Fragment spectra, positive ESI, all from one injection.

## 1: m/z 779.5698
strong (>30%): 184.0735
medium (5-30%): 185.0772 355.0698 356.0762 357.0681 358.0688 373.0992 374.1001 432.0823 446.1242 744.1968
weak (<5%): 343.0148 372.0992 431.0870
Likely the lipid SM 39:6;O3 (C44H79N2O7P, [M+H]+). It comes off at 5.4 min.
Peaks:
  184.0735 C5H15NO4P+

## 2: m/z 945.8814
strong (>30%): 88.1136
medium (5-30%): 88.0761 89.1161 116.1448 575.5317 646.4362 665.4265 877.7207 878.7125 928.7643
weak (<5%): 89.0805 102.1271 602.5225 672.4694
Low-mass fragments fit 116.1448 C7H18N+, 88.0761 C4H10NO+. It comes off at 10.2 min.

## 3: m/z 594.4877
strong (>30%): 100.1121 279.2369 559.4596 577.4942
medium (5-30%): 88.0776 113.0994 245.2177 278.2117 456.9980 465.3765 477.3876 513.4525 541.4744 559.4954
Low-mass fragments fit 100.1121 C6H14N+. It comes off at 3.7 min.

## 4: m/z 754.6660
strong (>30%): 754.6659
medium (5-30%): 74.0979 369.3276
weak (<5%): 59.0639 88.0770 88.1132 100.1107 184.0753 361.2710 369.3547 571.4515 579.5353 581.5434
Low-mass fragments fit 88.1132 C5H14N+, 88.0770 C4H10NO+. It comes off at 8.7 min.

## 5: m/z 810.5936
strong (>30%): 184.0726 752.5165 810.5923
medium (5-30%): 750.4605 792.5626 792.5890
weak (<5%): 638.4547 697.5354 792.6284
Best ion formula, uncertain: C46H83NO8P+. What was isolated is the M+2 isotope of that ion. It comes off at 5.1 min.

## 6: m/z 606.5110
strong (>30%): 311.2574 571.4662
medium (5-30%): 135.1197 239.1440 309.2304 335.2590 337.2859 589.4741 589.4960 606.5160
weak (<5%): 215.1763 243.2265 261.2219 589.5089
Ion formula C37H68NO5+; adduct and structure open. A better scan would help confirm this. It comes off at 6.7 min.

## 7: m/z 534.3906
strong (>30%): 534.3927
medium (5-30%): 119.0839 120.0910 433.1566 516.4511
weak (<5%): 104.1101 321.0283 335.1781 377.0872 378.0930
Best ion formula, uncertain: C28H57NO6P+. A better scan would help confirm this. It comes off at 2.3 min.

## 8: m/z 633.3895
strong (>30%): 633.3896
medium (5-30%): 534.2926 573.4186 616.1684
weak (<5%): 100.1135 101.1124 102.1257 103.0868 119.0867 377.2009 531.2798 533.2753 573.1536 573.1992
Low-mass fragments fit 119.0867 C9H11+, 103.0868 C4H11N2O+, 100.1135 C6H14N+. It comes off at 2.2 min.

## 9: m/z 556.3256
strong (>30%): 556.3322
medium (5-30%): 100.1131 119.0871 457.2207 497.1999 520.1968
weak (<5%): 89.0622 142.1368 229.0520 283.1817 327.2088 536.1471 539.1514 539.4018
Low-mass fragments fit 100.1131 C6H14N+. It comes off at 0.8 min.

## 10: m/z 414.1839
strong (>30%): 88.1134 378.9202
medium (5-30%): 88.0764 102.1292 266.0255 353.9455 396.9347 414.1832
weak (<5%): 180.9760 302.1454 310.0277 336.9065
Low-mass fragments fit 102.1292 C6H16N+, 88.1134 C5H14N+, 88.0764 C4H10NO+. It comes off at 14.8 min.

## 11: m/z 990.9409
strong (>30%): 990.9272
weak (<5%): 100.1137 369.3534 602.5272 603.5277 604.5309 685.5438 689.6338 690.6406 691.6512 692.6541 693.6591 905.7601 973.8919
Ion formula C63H124NO6+; adduct and structure open. It comes off at 11.2 min.

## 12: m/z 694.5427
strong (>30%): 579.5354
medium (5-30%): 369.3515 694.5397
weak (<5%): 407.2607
Best ion formula, uncertain: C37H77NO8P+. It comes off at 11.0 min.

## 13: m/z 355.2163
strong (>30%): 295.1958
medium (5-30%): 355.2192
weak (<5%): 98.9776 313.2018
Neutral losses: C2H4O2 to 295.1958. Formula candidates: C17H31N4O2S+, score 0.14. It comes off at 2.2 min.

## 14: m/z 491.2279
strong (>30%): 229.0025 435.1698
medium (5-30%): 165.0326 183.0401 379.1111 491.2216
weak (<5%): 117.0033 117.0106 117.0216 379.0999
Best ion formula, uncertain: C23H41O7P2+. Class: Benzene and substituted derivatives. It comes off at 1.8 min.
Peaks:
  435.1698 C19H33O7P2+ (loss of C4H8)
  229.0025 C5H11O6P2+
  165.0326 C5H10O4P+

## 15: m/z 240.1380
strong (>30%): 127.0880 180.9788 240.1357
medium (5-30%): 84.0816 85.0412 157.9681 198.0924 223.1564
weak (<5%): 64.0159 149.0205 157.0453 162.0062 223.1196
Neutral losses: C3H6 to 198.0924. Low-mass fragments fit 84.0816 C5H10N+. It comes off at 12.6 min.

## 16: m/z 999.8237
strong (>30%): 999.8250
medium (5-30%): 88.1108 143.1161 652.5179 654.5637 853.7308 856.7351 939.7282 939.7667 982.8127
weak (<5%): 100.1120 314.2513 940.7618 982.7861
Best ion formula, uncertain: C65H108NO6+. Class: Glycerolipids. What was isolated is the M+1 isotope of that ion. It comes off at 10.3 min.

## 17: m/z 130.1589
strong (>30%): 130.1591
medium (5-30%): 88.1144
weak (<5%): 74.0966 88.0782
Best ion formula, uncertain: C8H20N+. This spectrum alone may not be enough to confirm it. It comes off at 3.1 min.

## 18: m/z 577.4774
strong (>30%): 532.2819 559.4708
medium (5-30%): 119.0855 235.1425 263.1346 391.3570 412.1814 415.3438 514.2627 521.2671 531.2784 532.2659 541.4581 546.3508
Neutral losses: H2O to 559.4708, 2 H2O to 541.4581. Low-mass fragments fit 119.0855 C9H11+. It comes off at 2.3 min.

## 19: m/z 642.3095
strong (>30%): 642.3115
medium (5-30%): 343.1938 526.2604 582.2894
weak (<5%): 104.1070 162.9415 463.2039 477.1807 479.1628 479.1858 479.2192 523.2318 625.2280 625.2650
Neutral losses: C2H4O2 to 582.2894. Low-mass fragments fit 104.1070 C5H14NO+. It comes off at 1.3 min.

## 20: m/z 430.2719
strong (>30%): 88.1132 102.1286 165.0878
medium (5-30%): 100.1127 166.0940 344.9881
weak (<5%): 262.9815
Low-mass fragments fit 102.1286 C6H16N+, 100.1127 C6H14N+, 88.1132 C5H14N+. It comes off at 11.9 min.

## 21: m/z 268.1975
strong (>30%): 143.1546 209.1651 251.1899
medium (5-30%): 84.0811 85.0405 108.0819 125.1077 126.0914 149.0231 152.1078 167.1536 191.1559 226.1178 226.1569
Unassigned. It comes off at 17.5 min.

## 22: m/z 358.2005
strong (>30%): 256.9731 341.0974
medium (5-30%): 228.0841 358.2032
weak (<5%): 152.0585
Best ion formula, uncertain: C21H28NO4+. Much of the strong signal is not assigned to this ion. It comes off at 3.7 min.

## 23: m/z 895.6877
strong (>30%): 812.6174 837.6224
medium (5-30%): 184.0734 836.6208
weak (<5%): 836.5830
Best ion formula, uncertain: C49H97N2NaO8P+. Another ion of the same compound would help confirm this. It comes off at 7.1 min.
Peaks:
  836.6208 C46H88NNaO8P+ (loss of C3H9N)

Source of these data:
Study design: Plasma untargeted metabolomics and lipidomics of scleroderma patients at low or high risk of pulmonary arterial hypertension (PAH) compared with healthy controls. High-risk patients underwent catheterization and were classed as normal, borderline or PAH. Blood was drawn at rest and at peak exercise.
Run type: pooled QC
Method: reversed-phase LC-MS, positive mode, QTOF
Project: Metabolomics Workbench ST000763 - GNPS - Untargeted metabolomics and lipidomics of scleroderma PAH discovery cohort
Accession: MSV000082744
